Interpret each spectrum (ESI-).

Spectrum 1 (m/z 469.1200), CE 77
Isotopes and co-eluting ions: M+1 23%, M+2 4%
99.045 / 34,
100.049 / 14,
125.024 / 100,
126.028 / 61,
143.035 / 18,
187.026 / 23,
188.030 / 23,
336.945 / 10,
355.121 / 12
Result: Ion formula probably C17H25O15-. This scan alone may not settle the call. (p = 0.79). Retention 838 s.
Annotated peaks: 143.035 C6H7O4-; 125.024 C6H5O3-; 99.045 C5H7O2-

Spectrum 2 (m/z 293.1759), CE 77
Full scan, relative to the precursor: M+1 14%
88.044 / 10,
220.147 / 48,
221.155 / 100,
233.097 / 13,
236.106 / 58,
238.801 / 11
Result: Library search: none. Tentative formulas, best first: C17H25O4- (score 0.90, explains 71%). Retention 839 s.

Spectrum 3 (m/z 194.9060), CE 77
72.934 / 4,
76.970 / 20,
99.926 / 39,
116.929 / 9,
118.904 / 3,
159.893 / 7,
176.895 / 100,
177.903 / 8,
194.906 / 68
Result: Likely inorganic or metal-containing ion. (p = 0.80). Retention 839 s.

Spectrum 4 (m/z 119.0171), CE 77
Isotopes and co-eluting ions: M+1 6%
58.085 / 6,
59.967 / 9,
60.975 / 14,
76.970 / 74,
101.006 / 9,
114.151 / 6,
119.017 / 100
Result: Ion formula probably C4H7O2S-. Class: Sulfonyls. (p = 0.51). Retention 839 s.
Annotated peaks: 119.017 precursor; 101.006 C4H5OS-; 76.970 CHO2S-; 60.975 CHOS-

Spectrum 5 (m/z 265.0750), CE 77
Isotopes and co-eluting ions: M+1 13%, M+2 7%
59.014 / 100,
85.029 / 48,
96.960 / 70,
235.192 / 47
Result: Ion formula probably C10H17O6S-. This scan alone may not settle the call. (p = 0.86). Retention 840 s.
Annotated peaks: 96.960 HO4S-; 85.029 C4H5O2-; 59.014 C2H3O2-

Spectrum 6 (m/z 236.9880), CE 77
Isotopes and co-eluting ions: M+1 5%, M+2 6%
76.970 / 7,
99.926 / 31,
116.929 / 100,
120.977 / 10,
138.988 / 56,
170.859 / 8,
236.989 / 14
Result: Likely inorganic or metal-containing ion. (p = 0.80). Retention 840 s.

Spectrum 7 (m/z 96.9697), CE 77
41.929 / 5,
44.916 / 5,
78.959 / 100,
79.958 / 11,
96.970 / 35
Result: Ion formula probably CH2ClO3-. This scan alone may not settle the call. (p = 0.86) The spectrum may be mixed. Retention 840 s.
Ranked candidates for CH3ClO3 [M-H]-: chloromethanetriol, OC(O)(O)Cl 21%; something else 79%
Annotated peaks: 96.970 precursor; 78.959 CClO2-

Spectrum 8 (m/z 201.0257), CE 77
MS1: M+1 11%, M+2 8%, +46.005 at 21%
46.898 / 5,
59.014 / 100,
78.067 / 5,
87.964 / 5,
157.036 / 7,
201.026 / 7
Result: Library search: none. Tentative formulas, best first: C5H13O4S2- (score 0.14, explains 52%). Retention 841 s.

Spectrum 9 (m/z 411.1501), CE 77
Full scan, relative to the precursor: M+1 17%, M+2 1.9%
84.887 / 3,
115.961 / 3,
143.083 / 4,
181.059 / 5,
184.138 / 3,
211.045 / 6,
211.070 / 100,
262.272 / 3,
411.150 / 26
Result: Likely alanyl-gamma-glutamyl-meso-diaminopimelic acid, CC(N)C(=O)NC(CCC(=O)NC(CCCC(N)C(=O)O)C(=O)O)C(=O)O or a close isomer (C15H26N4O8, [M+Na-2H]-). This ion alone may not settle the call. (p = 0.70). Retention 841 s.
Annotated peaks: 411.150 precursor; 211.070 C7H12N2NaO4-; 211.045 C5H8N4NaO4-

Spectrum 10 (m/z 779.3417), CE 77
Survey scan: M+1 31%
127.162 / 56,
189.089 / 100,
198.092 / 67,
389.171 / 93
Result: Ion formula probably C30H51N8O16-. This ion alone may not settle the call. (p = 0.55). Retention 841 s.
Annotated peaks: 389.171 C20H25N2O6-; 198.092 C13H12NO-

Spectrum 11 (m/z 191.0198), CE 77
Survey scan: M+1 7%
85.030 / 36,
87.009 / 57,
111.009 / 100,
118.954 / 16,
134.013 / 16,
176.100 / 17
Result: Likely Citric acid, O=C(O)CC(O)(CC(=O)O)C(=O)O or a close isomer (C6H8O7, [M-H]-). Class: Carboxylic acids and derivatives. (p = 0.81). Retention 842 s.
Ranked candidates for C6H8O7 [M-H]-: Citric acid, O=C(O)CC(O)(CC(=O)O)C(=O)O 46%; something else 54%
Annotated peaks: 111.009 C5H3O3-; 87.009 C3H3O3-; 85.030 C4H5O2-

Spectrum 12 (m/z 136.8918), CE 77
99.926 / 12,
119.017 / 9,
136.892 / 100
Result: Likely inorganic or metal-containing ion. This scan alone may not settle the call. (p = 0.78) The spectrum may be mixed. Retention 842 s.

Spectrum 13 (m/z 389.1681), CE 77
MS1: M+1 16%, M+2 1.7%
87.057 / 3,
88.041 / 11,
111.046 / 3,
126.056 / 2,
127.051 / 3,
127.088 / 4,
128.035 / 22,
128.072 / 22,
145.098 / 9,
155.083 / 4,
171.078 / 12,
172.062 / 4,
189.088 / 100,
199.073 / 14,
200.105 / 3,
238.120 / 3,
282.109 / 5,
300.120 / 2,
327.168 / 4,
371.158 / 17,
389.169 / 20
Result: Likely alanyl-gamma-glutamyl-meso-diaminopimelic acid, CC(N)C(=O)NC(CCC(=O)NC(CCCC(N)C(=O)O)C(=O)O)C(=O)O or a close isomer (C15H26N4O8, [M-H]-). (p = 0.74). Retention 842 s.
Ranked candidates for C15H26N4O8 [M-H]-: alanyl-gamma-glutamyl-meso-diaminopimelic acid, CC(N)C(=O)NC(CCC(=O)NC(CCCC(N)C(=O)O)C(=O)O)C(=O)O 74%; CC(N)C(=O)NC(CCC(=O)O)C(=O)NC(CCCC(N)C(=O)O)C(=O)O 5%; something else 21%
Annotated peaks: 389.169 precursor; 371.158 C15H23N4O7-; 327.168 C14H23N4O5-; 282.109 C12H16N3O5-; 199.073 C8H11N2O4-; 189.088 C7H13N2O4-; 171.078 C7H11N2O3-; 155.083 C7H11N2O2-; 145.098 C6H13N2O2-; 128.072 C6H10NO2-; 128.035 C5H6NO3-; 127.088 C6H11N2O-; 88.041 C3H6NO2-

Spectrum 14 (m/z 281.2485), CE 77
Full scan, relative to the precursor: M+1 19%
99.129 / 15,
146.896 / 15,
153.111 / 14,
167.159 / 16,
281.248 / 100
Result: Ion formula C18H33O2-; adduct and structure open. Retention 843 s.

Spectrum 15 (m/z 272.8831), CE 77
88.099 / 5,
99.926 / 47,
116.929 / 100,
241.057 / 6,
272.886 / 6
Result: Likely inorganic or metal-containing ion. (p = 0.65). Retention 843 s.

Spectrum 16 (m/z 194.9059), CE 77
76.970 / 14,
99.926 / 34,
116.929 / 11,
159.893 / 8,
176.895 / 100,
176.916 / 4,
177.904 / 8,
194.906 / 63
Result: Likely inorganic or metal-containing ion. (p = 0.80). Retention 843 s.

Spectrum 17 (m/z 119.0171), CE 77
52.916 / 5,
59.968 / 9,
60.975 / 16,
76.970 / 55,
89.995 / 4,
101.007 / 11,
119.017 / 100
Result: Ion formula probably C4H7O2S-. Class: Sulfonyls. (p = 0.51). Retention 843 s.
Annotated peaks: 119.017 precursor; 101.007 C4H5OS-; 76.970 CHO2S-; 60.975 CHOS-

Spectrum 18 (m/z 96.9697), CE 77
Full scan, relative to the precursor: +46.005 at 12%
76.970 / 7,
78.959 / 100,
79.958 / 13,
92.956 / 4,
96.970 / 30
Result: Ion formula probably CH2ClO3-. This scan alone may not settle the call. (p = 0.85). Retention 844 s.
Ranked candidates for CH3ClO3 [M-H]-: chloromethanetriol, OC(O)(O)Cl 21%; something else 79%
Annotated peaks: 96.970 precursor; 78.959 CClO2-

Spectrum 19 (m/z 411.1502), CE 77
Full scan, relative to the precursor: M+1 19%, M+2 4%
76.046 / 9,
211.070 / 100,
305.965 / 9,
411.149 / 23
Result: Likely alanyl-gamma-glutamyl-meso-diaminopimelic acid, CC(N)C(=O)NC(CCC(=O)NC(CCCC(N)C(=O)O)C(=O)O)C(=O)O or a close isomer (C15H26N4O8, [M+Na-2H]-). This ion alone may not settle the call. (p = 0.70). Retention 844 s.
Annotated peaks: 411.149 precursor; 211.070 C7H12N2NaO4-

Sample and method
Organism or sample type: Escherichia coli
Mass spectrometer: Thermo Orbitrap Exploris 240
Treatment: untreated growth control
Strain: clinical isolate
Time: 2 h
Material: bacterial cell pellet
Run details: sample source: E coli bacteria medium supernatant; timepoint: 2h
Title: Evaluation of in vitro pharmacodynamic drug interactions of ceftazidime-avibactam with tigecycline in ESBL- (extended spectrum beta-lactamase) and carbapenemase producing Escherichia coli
